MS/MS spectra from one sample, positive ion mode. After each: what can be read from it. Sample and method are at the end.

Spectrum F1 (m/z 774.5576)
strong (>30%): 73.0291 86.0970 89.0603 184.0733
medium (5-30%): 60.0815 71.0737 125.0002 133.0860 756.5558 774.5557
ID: No confident formula. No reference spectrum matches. RT 13.9 min.

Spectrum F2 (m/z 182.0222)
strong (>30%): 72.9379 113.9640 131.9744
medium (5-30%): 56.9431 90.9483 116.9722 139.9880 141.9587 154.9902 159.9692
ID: Likely inorganic or metal-containing ion. RT 13.9 min.

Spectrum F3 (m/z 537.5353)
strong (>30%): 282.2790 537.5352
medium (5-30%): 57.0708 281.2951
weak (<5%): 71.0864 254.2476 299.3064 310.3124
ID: [M+H]+ of C34H68N2O2; probably N-[2-(hexadecanoylamino)ethyl]hexadecanamide, CCCCCCCCCCCCCCCC(=O)NCCNC(=O)CCCCCCCCCCCCCCC or a near isomer. RT 14.0 min.
Ranked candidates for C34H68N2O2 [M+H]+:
71% N-[2-(hexadecanoylamino)ethyl]hexadecanamide, CCCCCCCCCCCCCCCC(=O)NCCNC(=O)CCCCCCCCCCCCCCC
4% 2-hexyl-N-[2-(2-hexyldecanoylamino)ethyl]decanamide, CCCCCCCCC(CCCCCC)C(=O)NCCNC(=O)C(CCCCCC)CCCCCCCC
25% none of these
Peak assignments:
m/z 57.0708 C4H9+
m/z 281.2951 C18H37N2+
m/z 282.2790 C18H36NO+
m/z 537.5352 precursor

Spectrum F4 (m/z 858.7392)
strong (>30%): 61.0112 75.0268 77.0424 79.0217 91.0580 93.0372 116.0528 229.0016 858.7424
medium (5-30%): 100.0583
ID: No confident formula. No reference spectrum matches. RT 14.0 min.

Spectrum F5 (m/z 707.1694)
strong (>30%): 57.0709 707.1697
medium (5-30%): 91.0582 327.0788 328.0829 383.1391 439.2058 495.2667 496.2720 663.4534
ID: No confident formula. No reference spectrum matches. RT 14.2 min.

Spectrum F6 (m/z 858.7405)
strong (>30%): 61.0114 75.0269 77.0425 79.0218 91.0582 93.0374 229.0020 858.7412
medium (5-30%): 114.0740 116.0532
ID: No confident formula. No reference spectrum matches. RT 14.5 min.

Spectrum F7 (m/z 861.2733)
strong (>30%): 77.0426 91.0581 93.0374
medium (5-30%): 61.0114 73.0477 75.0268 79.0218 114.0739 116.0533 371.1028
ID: No confident formula. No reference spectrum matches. RT 14.6 min.

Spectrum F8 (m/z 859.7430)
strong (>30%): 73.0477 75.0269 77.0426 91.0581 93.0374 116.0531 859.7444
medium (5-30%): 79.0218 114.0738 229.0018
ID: No confident formula. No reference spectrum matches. RT 14.6 min.

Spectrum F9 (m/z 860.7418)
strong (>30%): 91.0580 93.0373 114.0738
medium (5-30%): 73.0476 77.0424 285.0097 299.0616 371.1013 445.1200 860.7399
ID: No confident formula. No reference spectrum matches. RT 14.7 min.

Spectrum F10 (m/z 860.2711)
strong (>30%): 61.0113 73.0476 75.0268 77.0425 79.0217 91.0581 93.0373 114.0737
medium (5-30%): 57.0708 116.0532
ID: No confident formula. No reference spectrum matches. RT 14.8 min.

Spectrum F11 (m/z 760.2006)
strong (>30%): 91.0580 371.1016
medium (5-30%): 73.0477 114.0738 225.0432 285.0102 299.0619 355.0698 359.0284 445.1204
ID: Likely siloxane background ion. RT 14.9 min.

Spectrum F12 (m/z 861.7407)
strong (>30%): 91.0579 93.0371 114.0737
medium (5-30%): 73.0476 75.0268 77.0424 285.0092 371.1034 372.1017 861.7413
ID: No confident formula. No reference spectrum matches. RT 15.0 min.

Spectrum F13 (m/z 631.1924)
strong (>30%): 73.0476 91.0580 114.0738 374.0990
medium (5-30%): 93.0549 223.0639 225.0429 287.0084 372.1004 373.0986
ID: No confident formula. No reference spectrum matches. RT 15.0 min.

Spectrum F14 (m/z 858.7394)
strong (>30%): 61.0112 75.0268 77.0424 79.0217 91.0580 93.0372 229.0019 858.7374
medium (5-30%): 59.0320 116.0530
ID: No confident formula. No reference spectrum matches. RT 15.0 min.

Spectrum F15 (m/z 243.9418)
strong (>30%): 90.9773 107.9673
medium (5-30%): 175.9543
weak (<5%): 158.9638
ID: Likely inorganic or metal-containing ion. RT 15.4 min.

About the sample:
MS platform: Q Exactive
Sample: run type: blank
Title: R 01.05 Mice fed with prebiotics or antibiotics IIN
